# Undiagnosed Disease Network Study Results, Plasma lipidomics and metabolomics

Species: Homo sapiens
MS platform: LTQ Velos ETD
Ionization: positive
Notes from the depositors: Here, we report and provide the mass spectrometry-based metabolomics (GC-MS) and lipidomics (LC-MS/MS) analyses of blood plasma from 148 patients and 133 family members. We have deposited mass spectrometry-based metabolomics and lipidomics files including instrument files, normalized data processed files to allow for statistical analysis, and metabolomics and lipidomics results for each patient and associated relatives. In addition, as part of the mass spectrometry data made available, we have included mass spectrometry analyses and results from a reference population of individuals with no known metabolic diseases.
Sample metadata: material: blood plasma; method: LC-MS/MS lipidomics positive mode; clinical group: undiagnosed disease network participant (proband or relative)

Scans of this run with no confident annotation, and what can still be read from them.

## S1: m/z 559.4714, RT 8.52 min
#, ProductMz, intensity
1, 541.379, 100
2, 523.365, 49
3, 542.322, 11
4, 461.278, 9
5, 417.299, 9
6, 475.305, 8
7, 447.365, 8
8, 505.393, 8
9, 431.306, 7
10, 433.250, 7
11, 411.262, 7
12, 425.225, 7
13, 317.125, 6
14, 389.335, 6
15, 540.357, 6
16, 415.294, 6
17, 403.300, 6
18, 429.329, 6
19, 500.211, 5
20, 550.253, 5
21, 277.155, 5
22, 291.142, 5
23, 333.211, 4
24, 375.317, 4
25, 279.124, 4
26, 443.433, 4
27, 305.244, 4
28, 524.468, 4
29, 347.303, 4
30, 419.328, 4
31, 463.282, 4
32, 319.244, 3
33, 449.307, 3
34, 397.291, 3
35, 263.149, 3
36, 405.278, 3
Ion formula probably C36H63O4+. This scan alone may not settle the call. Some main peaks are unassigned, so the spectrum may be mixed.

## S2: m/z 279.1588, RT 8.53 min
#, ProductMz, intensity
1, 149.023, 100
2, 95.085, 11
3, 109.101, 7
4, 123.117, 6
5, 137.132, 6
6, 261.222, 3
[M+H]+ of C16H22O4; a weak lead is Dibutyl phthalate, CCCCOC(=O)c1ccccc1C(=O)OCCCC or something close to it. Likely class: Benzene and substituted derivatives. Estimated probability 0.50.
Peak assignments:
  95.085 C7H11+
  109.101 C8H13+
  123.117 C9H15+
  137.132 C10H17+
  149.023 C8H5O3+
Possible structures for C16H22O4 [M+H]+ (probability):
  Dibutyl phthalate, CCCCOC(=O)c1ccccc1C(=O)OCCCC: 0.50
  Diisobutyl phthalate, CC(C)COC(=O)c1ccccc1C(=O)OCC(C)C: 0.07
  MEHP, CCCCC(CC)COC(=O)c1ccccc1C(=O)O: 0.05
  something else: 0.38

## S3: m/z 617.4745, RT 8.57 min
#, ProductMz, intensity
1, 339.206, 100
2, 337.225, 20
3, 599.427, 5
Ion formula probably C36H66NaO6+. This scan alone may not settle the call.

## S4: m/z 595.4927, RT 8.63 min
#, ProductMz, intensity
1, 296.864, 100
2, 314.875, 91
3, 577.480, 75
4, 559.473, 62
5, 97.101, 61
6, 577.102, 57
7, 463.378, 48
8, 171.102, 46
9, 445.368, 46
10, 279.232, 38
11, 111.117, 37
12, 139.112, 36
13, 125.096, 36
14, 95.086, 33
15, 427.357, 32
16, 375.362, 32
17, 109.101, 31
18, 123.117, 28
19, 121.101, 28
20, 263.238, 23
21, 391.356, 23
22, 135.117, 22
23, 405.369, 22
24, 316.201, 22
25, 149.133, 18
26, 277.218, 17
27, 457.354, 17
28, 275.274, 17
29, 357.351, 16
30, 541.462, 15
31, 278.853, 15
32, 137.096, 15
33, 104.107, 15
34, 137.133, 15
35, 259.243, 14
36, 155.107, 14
Ion formula probably C36H67O6+. Estimated probability 0.80.
Peak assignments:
  95.086 C7H11+
  97.101 C7H13+
  109.101 C8H13+
  111.117 C8H15+
  121.101 C9H13+
  123.117 C9H15+
  125.096 C8H13O+
  135.117 C10H15+
  137.096 C9H13O+
  137.133 C10H17+
  139.112 C9H15O+
  149.133 C11H17+
  155.107 C9H15O2+
  171.102 C9H15O3+
  259.243 C19H31+
  263.238 C18H31O+
  275.274 C20H35+
  279.232 C18H31O2+
  357.351 C26H45+
  375.362 C26H47O+
  457.354 C26H49O6+
  463.378 C29H51O4+
  541.462 C36H61O3+ (3 H2O lost)
  559.473 C36H63O4+ (2 H2O lost)

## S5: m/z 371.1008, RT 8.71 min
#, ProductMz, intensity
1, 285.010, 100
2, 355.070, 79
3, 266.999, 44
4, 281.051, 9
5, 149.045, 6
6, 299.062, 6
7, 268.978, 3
Reads as siloxane background ion. This scan alone may not settle the call. Estimated probability 0.93.

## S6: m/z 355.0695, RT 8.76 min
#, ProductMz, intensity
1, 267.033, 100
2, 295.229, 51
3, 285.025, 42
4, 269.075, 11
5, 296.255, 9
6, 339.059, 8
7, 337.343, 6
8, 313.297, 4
Reads as siloxane background ion. This scan alone may not settle the call. Estimated probability 0.93.

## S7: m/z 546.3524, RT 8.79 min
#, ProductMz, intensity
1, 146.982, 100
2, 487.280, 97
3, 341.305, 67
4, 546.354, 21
Likely the lipid LPC 18:0 (C26H54NO7P, [M+Na]+). Estimated probability 0.74.
Peak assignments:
  146.982 C2H5NaO4P+
  341.305 C21H41O3+
  487.280 C23H45NaO7P+ (C3H9N lost)
  546.354 C26H54NNaO7P+ (precursor)

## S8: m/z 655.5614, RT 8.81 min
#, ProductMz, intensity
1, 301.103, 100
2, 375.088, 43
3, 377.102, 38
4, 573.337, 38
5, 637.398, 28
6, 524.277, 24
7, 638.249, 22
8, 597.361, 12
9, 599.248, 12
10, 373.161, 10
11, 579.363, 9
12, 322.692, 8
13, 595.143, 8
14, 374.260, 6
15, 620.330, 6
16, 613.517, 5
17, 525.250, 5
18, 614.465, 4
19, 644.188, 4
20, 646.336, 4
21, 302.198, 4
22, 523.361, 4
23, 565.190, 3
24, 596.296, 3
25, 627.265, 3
Ion formula probably C38H75N2O6+. This scan alone may not settle the call.

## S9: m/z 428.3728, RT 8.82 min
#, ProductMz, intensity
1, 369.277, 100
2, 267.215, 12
Ion formula probably C25H50NO4+. This scan alone may not settle the call. Some main peaks are unassigned, so the spectrum may be mixed.

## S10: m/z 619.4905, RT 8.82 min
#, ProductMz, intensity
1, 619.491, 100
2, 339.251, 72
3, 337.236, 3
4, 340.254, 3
Ion formula probably C36H68NaO6+. Estimated probability 0.61.
Peak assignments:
  337.236 C18H34NaO4+
  339.251 C18H36NaO4+
  619.491 C36H68NaO6+ (precursor)

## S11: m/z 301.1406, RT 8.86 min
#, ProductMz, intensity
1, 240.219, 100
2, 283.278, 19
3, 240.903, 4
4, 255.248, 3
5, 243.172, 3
Ion formula probably C16H22NaO4+. Some main peaks are unassigned, so the spectrum may be mixed.

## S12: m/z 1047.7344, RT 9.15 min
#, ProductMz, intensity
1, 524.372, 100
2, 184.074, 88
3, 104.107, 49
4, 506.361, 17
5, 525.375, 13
Ion formula C52H109N2O14P2+; adduct and structure open. Likely class: Glycerophospholipids. Estimated probability 0.99.
Peak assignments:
  104.107 C5H14NO+
  184.074 C5H15NO4P+
  506.361 C26H53NO6P+

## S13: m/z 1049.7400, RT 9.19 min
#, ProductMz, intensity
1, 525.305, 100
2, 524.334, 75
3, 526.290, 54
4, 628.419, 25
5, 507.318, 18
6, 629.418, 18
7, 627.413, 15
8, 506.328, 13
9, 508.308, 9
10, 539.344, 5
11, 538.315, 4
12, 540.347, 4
Ion formula C52H109N2O14P2+; adduct and structure open. The selected precursor is its M+2 isotope peak.

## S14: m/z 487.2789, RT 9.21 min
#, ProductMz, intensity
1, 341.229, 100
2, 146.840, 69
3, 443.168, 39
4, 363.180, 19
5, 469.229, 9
Ion formula probably C23H45NaO7P+. This scan alone may not settle the call.

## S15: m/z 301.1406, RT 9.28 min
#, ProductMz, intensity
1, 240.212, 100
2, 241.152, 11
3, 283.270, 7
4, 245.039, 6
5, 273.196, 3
Ion formula probably C16H22NaO4+. Some main peaks are unassigned, so the spectrum may be mixed.

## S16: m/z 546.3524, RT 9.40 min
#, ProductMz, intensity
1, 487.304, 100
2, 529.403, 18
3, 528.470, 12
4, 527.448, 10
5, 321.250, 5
A weak lead: LPC 18:0, C26H54NO7P, [M+Na]+. This scan alone may not settle the call. Estimated probability 0.65.
